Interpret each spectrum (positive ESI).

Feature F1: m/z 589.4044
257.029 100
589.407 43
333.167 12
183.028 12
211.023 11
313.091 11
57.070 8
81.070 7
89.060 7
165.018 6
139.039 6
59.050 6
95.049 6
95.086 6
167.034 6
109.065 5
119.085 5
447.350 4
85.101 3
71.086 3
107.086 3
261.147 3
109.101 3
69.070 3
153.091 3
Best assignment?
Best ion formula, uncertain: C33H58NaO7+. A better scan would help confirm this. Some main peaks are unassigned, so the spectrum may be mixed. It comes off at 5.4 min.

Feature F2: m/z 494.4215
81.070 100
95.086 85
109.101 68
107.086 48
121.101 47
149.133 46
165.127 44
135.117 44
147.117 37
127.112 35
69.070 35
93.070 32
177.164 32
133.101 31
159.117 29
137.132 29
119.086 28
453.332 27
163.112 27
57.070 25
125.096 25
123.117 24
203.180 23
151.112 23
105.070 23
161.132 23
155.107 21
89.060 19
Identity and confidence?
Best ion formula, uncertain: C30H56NO4+. It comes off at 5.4 min.
Fragment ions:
203.180 C15H23+
177.164 C13H21+
165.127 C11H17O+
163.112 C11H15O+
161.132 C12H17+
159.117 C12H15+
155.107 C9H15O2+
151.112 C10H15O+
149.133 C11H17+
147.117 C11H15+
137.132 C10H17+
135.117 C10H15+
127.112 C8H15O+
123.117 C9H15+
119.086 C9H11+
109.101 C8H13+
107.086 C8H11+
105.070 C8H9+
95.086 C7H11+
93.070 C7H9+
81.070 C6H9+
69.070 C5H9+
57.070 C4H9+
Chance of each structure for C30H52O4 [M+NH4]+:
CC(C)=CCCC(C)=CCCC(C)=CCCC(O)C1(C)CCC(C2(C)CCC(C(C)(C)O)O2)O1: 0.08
CC(C)=CCCC(C)=CCCC(C)(O)C1CCC(C2(C)CCC(C(C)(O)CCC=C(C)C)O2)O1: 0.07
other: 0.85

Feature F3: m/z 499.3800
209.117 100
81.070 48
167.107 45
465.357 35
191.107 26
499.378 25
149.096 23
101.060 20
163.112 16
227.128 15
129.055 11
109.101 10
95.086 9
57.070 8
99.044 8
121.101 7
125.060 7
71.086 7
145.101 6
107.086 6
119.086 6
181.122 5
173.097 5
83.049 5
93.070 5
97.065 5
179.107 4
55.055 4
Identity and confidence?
Best ion formula, uncertain: C32H51O4+. A better scan would help confirm this. It comes off at 5.4 min.
Fragment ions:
499.378 precursor
227.128 C12H19O4+
209.117 C12H17O3+
191.107 C12H15O2+
181.122 C11H17O2+
179.107 C11H15O2+
173.097 C12H13O+
167.107 C10H15O2+
163.112 C11H15O+
145.101 C11H13+
129.055 C6H9O3+
125.060 C7H9O2+
119.086 C9H11+
109.101 C8H13+
107.086 C8H11+
101.060 C5H9O2+
99.044 C5H7O2+
97.065 C6H9O+
95.086 C7H11+
93.070 C7H9+
83.049 C5H7O+
81.070 C6H9+
71.086 C5H11+
57.070 C4H9+
55.055 C4H7+

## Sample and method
Source: Homo sapiens
MS platform: Q Exactive
Run details: time: day 3; material: oral cavity swab; extract: ethanol-water (9:1); method: C18 reverse phase, positive ESI, Q Exactive
MassIVE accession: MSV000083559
